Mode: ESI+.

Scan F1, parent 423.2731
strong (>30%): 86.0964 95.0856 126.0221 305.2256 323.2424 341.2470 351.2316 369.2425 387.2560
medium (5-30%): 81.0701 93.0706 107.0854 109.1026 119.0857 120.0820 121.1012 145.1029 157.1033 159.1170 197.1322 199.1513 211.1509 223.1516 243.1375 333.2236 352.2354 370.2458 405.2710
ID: Precursor loses 3 H2O to 369.2425. Low-mass fragments fit 159.1170 C12H15+, 107.0854 C8H11+, 95.0856 C7H11+, 86.0964 C5H12N+, 81.0701 C6H9+. Often a marker: 86.0964 (leucine or isoleucine immonium); isomers are possible. Observed at 3.3 min.

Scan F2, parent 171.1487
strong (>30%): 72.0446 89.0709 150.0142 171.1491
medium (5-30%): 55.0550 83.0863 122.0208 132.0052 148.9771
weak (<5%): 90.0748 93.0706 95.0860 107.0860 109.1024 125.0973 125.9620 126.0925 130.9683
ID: [M+H]+ of C9H18N2O; best candidate, uncertain: 3-Cyclohexyl-1,1-dimethylurea, CN(C)C(=O)NC1CCCCC1. Observed at 3.3 min.
Candidates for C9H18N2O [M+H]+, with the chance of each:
  3-Cyclohexyl-1,1-dimethylurea, CN(C)C(=O)NC1CCCCC1 (0.62)
  something else (0.38)

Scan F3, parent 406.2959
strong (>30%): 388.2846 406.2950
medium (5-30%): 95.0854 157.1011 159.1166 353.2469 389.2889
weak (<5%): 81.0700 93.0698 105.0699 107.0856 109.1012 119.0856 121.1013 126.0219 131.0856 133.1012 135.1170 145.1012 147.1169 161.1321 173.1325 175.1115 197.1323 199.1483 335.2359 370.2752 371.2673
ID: Ion C24H40NO4+, likely [M+H]+ of C24H39NO4; structure open. Observed at 3.3 min.
Candidates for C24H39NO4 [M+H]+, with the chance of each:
  CC(CCC(=O)O)C1CCC2C3C(=NO)CC4CC(O)CCC4(C)C3CCC12C (0.13)
  CC(CCC(=O)O)C1CCC2C3NC(=O)CC4CC(O)CCC4(C)C3CCC12C (0.10)
  CC(CCC(=O)O)C1CCC2C3CCC4CC(O)CCC4(C)C3CC(=O)NC12C (0.06)
  CC(CCC(=O)O)C1CCC2C3C(N)C(=O)C4CC(O)CCC4(C)C3CCC12C (in silico) (0.06)
  CC(CCC(=O)O)C1CCC2C1(C)CCC1C3(C)CCC(O)CC3CC(=O)C12N (0.04)
  something else (0.61)

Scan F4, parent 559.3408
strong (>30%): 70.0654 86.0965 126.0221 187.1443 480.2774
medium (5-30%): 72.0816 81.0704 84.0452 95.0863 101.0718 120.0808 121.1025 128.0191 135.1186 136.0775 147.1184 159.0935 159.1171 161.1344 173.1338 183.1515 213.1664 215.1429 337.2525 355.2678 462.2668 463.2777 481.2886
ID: Fragments: 480.2774 C26H42NO5S+, 462.2668 C26H40NO4S+, 187.1443 C9H19N2O2+, 126.0221 C2H8NO3S+, 86.0965 C5H12N+, 70.0654 C4H8N+. Ion formula probably C28H51N2O7S+. Observed at 3.2 min.
Candidates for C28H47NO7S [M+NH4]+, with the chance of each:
  CC(CCC(=O)NCCS(=O)(=O)O)C1CCC2C3C(=O)CC4CC(OCCO)CCC4(C)C3CCC12C (in silico) (0.11)
  something else (0.89)

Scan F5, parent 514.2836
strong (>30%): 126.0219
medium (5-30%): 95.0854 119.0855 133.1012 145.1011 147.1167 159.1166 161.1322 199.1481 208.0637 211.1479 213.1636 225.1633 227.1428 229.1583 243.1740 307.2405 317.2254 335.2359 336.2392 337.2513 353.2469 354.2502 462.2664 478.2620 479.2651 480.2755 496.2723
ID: [M+H]+ of C26H43NO7S; best candidate, uncertain: 7-oxo-taurodeoxycholate, CC(CCC(=O)NCCS(=O)(=O)O)C1CCC2C3C(=O)CC4CC(O)CCC4(C)C3CC(O)C12C. Class: Steroids and steroid derivatives. Observed at 3.3 min.
Candidates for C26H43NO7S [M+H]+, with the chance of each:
  7-oxo-taurodeoxycholate, CC(CCC(=O)NCCS(=O)(=O)O)C1CCC2C3C(=O)CC4CC(O)CCC4(C)C3CC(O)C12C (0.51)
  something else (0.49)

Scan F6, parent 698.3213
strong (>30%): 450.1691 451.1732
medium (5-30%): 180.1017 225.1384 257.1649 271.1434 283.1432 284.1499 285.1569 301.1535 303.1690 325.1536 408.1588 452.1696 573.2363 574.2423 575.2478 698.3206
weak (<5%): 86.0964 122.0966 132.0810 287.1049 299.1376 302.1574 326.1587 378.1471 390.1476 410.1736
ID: Ion C35H48N5O8S+, likely [M+H]+ of C35H47N5O8S; structure open. Class: Tetrapyrroles and derivatives. Observed at 3.2 min.

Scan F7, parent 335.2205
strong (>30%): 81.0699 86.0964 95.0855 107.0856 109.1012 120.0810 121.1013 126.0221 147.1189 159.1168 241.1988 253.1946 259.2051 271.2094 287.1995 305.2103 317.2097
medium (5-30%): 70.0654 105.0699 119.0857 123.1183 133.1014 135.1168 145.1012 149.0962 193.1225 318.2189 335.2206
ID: Precursor loses H2O to 317.2097, CH2O to 305.2103. Low-mass fragments fit 109.1012 C8H13+, 107.0856 C8H11+, 95.0855 C7H11+, 86.0964 C5H12N+, 81.0699 C6H9+. Often a marker: 86.0964 (leucine or isoleucine immonium); isomers are possible. Observed at 3.2 min.

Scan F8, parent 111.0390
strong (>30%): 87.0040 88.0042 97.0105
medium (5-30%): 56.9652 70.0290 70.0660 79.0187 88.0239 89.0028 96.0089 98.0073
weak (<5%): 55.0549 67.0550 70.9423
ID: No annotation. Observed at 3.2 min.

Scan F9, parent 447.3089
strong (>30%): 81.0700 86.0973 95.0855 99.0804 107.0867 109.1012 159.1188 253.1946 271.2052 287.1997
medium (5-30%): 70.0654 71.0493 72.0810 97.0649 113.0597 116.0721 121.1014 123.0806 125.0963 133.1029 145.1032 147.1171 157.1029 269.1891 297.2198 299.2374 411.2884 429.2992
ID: Precursor loses H2O to 429.2992, 2 H2O to 411.2884. Low-mass fragments fit 109.1012 C8H13+, 107.0867 C8H11+, 95.0855 C7H11+, 86.0973 C5H12N+, 81.0700 C6H9+. Often a marker: 86.0973 (leucine or isoleucine immonium); isomers are possible. Observed at 3.2 min.

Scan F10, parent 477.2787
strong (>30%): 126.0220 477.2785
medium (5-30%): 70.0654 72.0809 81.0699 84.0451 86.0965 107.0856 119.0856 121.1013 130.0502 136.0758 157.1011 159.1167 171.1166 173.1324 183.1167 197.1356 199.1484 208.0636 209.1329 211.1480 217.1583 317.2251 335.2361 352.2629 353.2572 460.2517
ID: Ranked ion formulas (unconfirmed): C26H41N2O4S+, score 0.58. Precursor loses NH3 to 460.2517. Low-mass fragments fit 159.1167 C12H15+, 157.1011 C12H13+, 86.0965 C5H12N+, 81.0699 C6H9+, 72.0809 C4H10N+. Often a marker: 86.0965 (leucine or isoleucine immonium); isomers are possible. Observed at 3.2 min.

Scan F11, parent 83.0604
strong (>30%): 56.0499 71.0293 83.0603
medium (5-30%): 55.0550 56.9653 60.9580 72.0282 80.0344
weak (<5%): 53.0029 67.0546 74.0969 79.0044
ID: The ion is C4H7N2+. This scan alone may not settle the call. Observed at 3.2 min.

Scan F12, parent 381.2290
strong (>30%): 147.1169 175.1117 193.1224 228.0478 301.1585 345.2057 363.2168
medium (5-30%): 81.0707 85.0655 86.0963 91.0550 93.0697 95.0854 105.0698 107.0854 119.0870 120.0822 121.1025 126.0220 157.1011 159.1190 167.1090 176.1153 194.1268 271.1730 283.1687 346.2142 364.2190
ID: Ranked ion formulas (unconfirmed): C22H29N4O2+, score 0.38. Precursor loses H2O to 363.2168. Low-mass fragments fit 147.1169 C11H15+, 105.0698 C8H9+, 95.0854 C7H11+, 86.0963 C5H12N+, 81.0707 C6H9+. Observed at 3.2 min.

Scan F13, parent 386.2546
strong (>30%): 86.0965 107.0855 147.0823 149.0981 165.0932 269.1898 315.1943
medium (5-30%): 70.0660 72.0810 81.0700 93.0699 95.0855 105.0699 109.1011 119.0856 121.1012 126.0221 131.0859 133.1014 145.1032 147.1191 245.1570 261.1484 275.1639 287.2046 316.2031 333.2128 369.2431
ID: Fragments: 315.1943 C20H27O3+, 275.1639 C17H23O3+, 269.1898 C19H25O+, 107.0855 C8H11+. Ion formula probably C20H36NO6+. Observed at 3.2 min.

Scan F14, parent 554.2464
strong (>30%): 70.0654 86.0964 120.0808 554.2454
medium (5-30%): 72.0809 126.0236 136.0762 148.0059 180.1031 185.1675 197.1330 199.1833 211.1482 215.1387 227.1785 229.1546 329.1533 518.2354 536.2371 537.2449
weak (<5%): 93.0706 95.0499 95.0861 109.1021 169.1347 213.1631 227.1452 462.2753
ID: Ranked ion formulas (unconfirmed): C27H35F3N3O6+, score 0.11. Precursor loses H2O to 536.2371. Low-mass fragments fit 136.0762 C8H10NO+, 120.0808 C8H10N+, 86.0964 C5H12N+, 72.0809 C4H10N+, 70.0654 C4H8N+. Often a marker: 136.0762 (tyrosine immonium), 120.0808 (phenylalanine immonium), 86.0964 (leucine or isoleucine immonium); isomers are possible. Observed at 3.2 min.

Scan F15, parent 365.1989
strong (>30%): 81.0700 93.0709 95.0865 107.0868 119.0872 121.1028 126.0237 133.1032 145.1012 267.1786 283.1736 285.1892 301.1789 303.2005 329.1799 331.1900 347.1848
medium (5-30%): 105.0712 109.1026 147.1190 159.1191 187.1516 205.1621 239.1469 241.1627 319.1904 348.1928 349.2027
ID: Precursor loses 2 H2O to 329.1799. Low-mass fragments fit 145.1012 C11H13+, 95.0865 C7H11+, 93.0709 C7H9+, 81.0700 C6H9+. Observed at 3.2 min.

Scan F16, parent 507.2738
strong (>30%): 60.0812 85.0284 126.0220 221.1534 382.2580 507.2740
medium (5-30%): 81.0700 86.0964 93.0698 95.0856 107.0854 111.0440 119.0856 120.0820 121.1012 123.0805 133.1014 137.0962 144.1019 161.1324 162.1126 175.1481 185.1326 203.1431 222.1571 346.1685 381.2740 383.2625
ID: Ion C23H43N2O8S+, likely [M+H]+ of C23H42N2O8S; structure open. Observed at 3.2 min.
Candidates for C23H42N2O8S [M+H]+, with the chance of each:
  C[N+](C)(C)CC(CC(=O)[O-])OC(=O)CCCCCCCC=CCCCC(=O)NCCS(=O)(=O)O (in silico) (0.11)
  something else (0.89)

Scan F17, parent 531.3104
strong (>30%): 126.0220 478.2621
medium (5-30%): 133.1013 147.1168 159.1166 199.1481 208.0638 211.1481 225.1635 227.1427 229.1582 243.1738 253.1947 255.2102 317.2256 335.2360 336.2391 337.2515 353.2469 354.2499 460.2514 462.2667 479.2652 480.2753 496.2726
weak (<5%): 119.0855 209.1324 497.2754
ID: Ion formula probably C26H47N2O7S+. Class: Steroids and steroid derivatives. Observed at 3.3 min.
Candidates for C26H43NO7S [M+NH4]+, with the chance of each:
  CC(CCC(=O)NCCS(=O)(=O)O)C1CCC2C3C(=O)C(O)C4CC(O)CCC4(C)C3CCC12C (in silico) (0.14)
  something else (0.86)

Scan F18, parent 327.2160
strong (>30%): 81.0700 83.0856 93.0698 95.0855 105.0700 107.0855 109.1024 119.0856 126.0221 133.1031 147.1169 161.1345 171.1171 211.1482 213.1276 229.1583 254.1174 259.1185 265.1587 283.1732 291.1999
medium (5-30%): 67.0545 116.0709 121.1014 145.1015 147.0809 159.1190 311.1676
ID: Ion C18H31O5+, likely [M+H]+ of C18H30O5; structure open. Observed at 3.2 min.

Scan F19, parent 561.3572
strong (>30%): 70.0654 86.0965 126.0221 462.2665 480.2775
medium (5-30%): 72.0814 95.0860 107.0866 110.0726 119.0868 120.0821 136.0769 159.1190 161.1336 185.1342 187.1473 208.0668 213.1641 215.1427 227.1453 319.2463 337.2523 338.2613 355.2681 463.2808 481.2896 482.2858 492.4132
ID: Fragment formulas: 480.2775 C26H42NO5S+, 126.0221 C2H8NO3S+, 86.0965 C5H12N+. Ion formula probably C28H53N2O7S+. Observed at 3.2 min.
Candidates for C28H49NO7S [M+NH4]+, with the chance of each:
  CCC1C(O)C2C3CCC(C(C)CCC(=O)NCCS(=O)(=O)O)C3(C)CC(O)C2C2(C)CCC(O)CC12 (0.10)
  COC1(OC)CCC2(C)C(CC(O)C3C2CCC2(C)C(C(C)CCC(=O)NCCS(=O)(=O)O)CCC32)C1 (in silico) (0.06)
  something else (0.84)

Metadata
Organism or sample type: Mus musculus
Acquired on: Q-Exactive
Preparation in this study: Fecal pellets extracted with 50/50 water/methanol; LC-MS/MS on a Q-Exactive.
Dose: 4 weeks
Latitude and longitude as deposited: 32.84 N, 117.26 W
Medium: high-fat diet
Genotype: LDLR knockout
Time: collection 4
Cage: 9
Setting: In chamber
Material: feces
Extract: 50/50 water/methanol
Treatment: intermittent hypoxia (IHH)
Dataset: Mouse Fecal Metabolites
Keywords: Mouse, Fecal, Feces
